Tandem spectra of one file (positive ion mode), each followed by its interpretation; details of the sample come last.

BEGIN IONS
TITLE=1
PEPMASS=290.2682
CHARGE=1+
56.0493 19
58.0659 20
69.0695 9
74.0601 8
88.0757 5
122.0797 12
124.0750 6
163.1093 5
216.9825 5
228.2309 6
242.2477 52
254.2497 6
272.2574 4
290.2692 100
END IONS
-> Ion C16H36NO3+, likely [M+H]+ of C16H35NO3; structure open. Likely class: Organonitrogen compounds. Elutes at 0.3 min.
Possible structures for C16H35NO3 [M+H]+ (probability): 0.37 N,N-bis(2-hydroxyethyl)dodecan-1-amine oxide, CCCCCCCCCCCC[N+]([O-])(CCO)CCO | 0.63 not listed

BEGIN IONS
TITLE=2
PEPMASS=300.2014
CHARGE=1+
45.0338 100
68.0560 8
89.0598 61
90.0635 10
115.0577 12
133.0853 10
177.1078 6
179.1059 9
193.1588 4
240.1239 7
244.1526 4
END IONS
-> Fragment formulas: 133.0853 C6H13O3+, 89.0598 C4H9O2+, 45.0338 C2H5O+. [M+NH4]+ of C12H26O7, probably Hexaethylene glycol, OCCOCCOCCOCCOCCOCCO. Elutes at 0.4 min.
Possible structures for C12H26O7 [M+NH4]+ (probability): 0.88 Hexaethylene glycol, OCCOCCOCCOCCOCCOCCO | 0.12 not listed

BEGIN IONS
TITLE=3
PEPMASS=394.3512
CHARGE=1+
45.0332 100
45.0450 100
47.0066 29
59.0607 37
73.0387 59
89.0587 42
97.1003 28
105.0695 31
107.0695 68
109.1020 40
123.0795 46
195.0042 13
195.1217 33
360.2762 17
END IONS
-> Ion C21H48NO5+, likely [M+NH4]+ of C21H44O5; structure open. Likely class: Organooxygen compounds. This scan alone may not settle the call. Elutes at 0.5 min.
Possible structures for C21H44O5 [M+NH4]+ (probability): 0.13 2-[2-[2-(2-tridecoxyethoxy)ethoxy]ethoxy]ethanol, CCCCCCCCCCCCCOCCOCCOCCOCCO | 0.03 CCCCCCCCCCCC(C)OCCOCCOCCOCCO (in silico) | 0.84 not listed

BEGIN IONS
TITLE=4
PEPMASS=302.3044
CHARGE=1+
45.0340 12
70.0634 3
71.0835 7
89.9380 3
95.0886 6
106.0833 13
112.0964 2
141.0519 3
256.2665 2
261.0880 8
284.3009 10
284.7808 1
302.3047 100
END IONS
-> Tentative composition C18H40NO2+. Elutes at 0.5 min.

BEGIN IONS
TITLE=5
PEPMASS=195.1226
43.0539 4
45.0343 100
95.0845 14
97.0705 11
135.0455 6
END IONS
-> Ion C8H19O5+, likely [M+H]+ of C8H18O5; structure open. Elutes at 0.5 min.

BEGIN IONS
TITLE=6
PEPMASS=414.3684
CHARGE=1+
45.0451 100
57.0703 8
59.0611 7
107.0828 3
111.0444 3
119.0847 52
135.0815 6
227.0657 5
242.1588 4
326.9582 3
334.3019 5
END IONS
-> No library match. Formula candidates: C23H48N3O3+, score 0.54. The first would be C23H47N3O3 as [M+H]+. Fragments with one fitting formula: 59.0611 C2H7N2+, 57.0703 C4H9+. Elutes at 0.6 min.

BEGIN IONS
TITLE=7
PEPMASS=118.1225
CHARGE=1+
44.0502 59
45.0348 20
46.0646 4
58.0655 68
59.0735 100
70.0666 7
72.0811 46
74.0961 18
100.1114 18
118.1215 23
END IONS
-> [M+H]+ of C6H15NO, probably N,N-Diethylethanolamine, CCN(CC)CCO. Likely class: Organonitrogen compounds. Elutes at 0.7 min.
Possible structures for C6H15NO [M+H]+ (probability): 0.80 N,N-Diethylethanolamine, CCN(CC)CCO | 0.20 not listed

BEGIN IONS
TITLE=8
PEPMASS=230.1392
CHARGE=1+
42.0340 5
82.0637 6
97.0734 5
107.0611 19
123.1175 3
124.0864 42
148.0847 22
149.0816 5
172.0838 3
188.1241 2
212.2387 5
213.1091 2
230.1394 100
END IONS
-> The ion is C12H16N5+. Likely class: Diazines. This scan alone may not settle the call. Elutes at 0.8 min.

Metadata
Sample origin: Homo sapiens
MS platform: 6545 Q-TOF LC/MS
Study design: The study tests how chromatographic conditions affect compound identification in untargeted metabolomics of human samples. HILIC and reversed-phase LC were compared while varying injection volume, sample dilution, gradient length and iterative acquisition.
This injection: dose: 15 uL injection
Data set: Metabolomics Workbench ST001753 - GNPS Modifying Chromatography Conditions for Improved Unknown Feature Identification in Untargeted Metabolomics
